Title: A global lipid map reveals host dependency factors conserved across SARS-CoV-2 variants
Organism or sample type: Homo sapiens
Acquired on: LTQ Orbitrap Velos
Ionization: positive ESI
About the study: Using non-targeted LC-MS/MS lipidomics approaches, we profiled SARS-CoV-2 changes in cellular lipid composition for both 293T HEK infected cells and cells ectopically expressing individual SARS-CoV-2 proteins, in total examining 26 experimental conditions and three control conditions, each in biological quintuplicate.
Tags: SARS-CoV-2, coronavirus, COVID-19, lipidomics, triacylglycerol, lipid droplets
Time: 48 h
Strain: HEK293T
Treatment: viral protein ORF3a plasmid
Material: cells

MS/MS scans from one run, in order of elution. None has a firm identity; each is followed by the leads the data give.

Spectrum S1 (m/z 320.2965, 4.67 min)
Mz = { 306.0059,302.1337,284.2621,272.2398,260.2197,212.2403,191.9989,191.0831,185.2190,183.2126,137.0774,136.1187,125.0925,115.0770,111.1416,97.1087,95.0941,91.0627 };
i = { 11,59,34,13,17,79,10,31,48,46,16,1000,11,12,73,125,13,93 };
Tentative composition C21H38NO+. This scan alone may not settle the call. Some main peaks are unassigned, so the spectrum may be mixed.

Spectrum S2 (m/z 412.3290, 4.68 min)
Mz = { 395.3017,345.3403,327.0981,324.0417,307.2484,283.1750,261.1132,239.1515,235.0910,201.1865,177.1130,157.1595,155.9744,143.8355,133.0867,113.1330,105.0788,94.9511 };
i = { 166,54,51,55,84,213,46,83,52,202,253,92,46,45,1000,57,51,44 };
assignment = ["C20H43O7+ (loss of NH3)","","","","C16H35O5+","","","","","C12H25O2+","C8H17O4+","C10H21O+","","","C6H13O3+","C8H17+","",""]
Tentatively CCCCCCCCOCCOCCOCCOCCOCCOCCO (C20H42O7, [M+NH4]+). (p = 0.52).
Structure candidates for C20H42O7 [M+NH4]+, most likely first: CCCCCCCCOCCOCCOCCOCCOCCOCCO 0.52; not listed 0.48

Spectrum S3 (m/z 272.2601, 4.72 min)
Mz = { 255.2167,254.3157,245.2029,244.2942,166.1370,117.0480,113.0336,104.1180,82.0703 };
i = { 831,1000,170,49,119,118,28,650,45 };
Tentative composition C16H34NO2+. Some main peaks are unassigned, so the spectrum may be mixed.

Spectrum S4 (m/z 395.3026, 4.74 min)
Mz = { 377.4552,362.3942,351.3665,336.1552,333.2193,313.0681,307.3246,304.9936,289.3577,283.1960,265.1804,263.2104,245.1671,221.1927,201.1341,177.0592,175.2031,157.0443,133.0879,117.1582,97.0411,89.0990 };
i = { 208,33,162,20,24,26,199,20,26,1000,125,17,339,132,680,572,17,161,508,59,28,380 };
Tentative composition C20H43O7+. This scan alone may not settle the call. Some main peaks are unassigned, so the spectrum may be mixed.

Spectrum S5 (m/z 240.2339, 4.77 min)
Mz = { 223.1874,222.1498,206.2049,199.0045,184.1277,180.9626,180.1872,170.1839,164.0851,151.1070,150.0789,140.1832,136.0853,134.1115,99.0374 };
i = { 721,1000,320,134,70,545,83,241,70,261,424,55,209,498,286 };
Tentative composition C15H30NO+. This scan alone may not settle the call. Some main peaks are unassigned, so the spectrum may be mixed.

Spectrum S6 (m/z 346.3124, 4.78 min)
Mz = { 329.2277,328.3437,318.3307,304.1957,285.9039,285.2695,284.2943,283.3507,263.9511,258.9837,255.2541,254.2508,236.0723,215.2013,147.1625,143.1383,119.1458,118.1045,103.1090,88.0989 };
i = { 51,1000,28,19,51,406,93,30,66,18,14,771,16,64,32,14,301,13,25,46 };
Tentative composition C23H40NO+. This scan alone may not settle the call. Some main peaks are unassigned, so the spectrum may be mixed.

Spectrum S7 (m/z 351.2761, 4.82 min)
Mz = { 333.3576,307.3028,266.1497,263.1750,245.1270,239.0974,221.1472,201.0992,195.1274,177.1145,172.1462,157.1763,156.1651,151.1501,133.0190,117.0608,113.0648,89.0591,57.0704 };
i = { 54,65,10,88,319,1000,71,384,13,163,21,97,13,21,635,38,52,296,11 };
The ion is C18H39O6+. This scan alone may not settle the call. Some main peaks are unassigned, so the spectrum may be mixed.

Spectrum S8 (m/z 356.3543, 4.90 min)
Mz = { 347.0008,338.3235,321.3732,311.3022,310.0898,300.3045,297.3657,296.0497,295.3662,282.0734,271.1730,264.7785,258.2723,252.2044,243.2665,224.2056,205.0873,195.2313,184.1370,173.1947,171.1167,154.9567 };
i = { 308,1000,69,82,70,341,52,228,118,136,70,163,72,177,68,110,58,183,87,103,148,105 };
Tentative composition C22H46NO2+. Some main peaks are unassigned, so the spectrum may be mixed.

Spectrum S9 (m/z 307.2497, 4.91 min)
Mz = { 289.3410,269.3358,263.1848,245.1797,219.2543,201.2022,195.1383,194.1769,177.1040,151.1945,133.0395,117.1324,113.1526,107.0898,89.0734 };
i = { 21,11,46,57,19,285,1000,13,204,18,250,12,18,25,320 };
The ion is C16H35O5+. This scan alone may not settle the call. Some main peaks are unassigned, so the spectrum may be mixed.

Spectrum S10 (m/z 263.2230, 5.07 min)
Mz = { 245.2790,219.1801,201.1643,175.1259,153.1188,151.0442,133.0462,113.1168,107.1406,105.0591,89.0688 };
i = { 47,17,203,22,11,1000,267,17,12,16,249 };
The ion is C14H31O4+. This scan alone may not settle the call. Some main peaks are unassigned, so the spectrum may be mixed.

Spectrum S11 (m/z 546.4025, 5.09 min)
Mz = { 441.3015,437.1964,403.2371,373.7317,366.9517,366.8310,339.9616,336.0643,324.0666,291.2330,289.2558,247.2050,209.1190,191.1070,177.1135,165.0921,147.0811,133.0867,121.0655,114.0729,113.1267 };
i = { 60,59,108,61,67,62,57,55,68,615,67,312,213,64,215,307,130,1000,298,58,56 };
assignment = ["","","","","","","","","","C19H31O2+","","","C12H17O3+","C12H15O2+","","C10H13O2+","C10H11O+","","C8H9O+","",""]
[M+NH4]+ of C29H52O8; a weak lead is CCCCCCCCCc1ccc(OCCOCCOCCOCCOCCOCCOCCO)cc1 or something close to it. (p = 0.51).
Structure candidates for C29H52O8 [M+NH4]+, most likely first: CCCCCCCCCc1ccc(OCCOCCOCCOCCOCCOCCOCCO)cc1 0.21; CCCCCCC(C)(C)c1ccc(OCCOCCOCCOCCOCCOCCOCCO)cc1 0.17; not listed 0.62

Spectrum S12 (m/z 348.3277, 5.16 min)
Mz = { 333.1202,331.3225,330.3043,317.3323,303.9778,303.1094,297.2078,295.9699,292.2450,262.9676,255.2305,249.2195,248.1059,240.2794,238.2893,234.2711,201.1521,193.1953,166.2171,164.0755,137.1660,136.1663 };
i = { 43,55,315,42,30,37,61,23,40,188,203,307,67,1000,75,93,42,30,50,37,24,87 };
Tentative composition C23H42NO+. This scan alone may not settle the call.

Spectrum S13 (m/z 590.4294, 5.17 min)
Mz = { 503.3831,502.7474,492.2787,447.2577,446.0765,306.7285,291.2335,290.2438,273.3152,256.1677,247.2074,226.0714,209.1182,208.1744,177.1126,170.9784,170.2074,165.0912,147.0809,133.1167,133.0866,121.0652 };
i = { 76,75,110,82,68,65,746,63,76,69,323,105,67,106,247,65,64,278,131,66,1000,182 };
assignment = ["","","","","","","C19H31O2+","","","","C17H27O+","C10H12NO5+","C12H17O3+","","","C2H3O9+","","C10H13O2+","C10H11O+","","","C8H9O+"]
[M+NH4]+ of C31H56O9; a weak lead is CCCCCCCCCc1ccc(OCCOCCOCCOCCOCCOCCOCCOCCO)cc1 or something close to it. (p = 0.52).
Structure candidates for C31H56O9 [M+NH4]+, most likely first: CCCCCCCCCc1ccc(OCCOCCOCCOCCOCCOCCOCCOCCO)cc1 0.28; CCC(C)CCC(CC)c1ccc(OCCOCCOCCOCCOCCOCCOCCOCCO)cc1 0.04; CCCCCCC(C)(C)c1ccc(OCCOCCOCCOCCOCCOCCOCCOCCO)cc1 0.04; CCCCC(CCCC)c1ccc(OCCOCCOCCOCCOCCOCCOCCOCCO)cc1 0.03; not listed 0.61

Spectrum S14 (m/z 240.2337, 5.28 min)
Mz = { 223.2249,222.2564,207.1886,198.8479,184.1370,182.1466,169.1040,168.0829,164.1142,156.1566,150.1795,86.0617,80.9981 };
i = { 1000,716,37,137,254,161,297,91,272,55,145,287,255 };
Tentative composition C15H30NO+. This scan alone may not settle the call. Some main peaks are unassigned, so the spectrum may be mixed.

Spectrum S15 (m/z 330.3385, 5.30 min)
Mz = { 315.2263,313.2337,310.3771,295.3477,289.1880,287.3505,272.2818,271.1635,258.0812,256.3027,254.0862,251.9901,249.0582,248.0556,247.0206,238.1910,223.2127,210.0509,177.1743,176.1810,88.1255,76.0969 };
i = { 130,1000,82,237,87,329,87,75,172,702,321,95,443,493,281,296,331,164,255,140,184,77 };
Tentative composition C20H44NO2+. Some main peaks are unassigned, so the spectrum may be mixed.
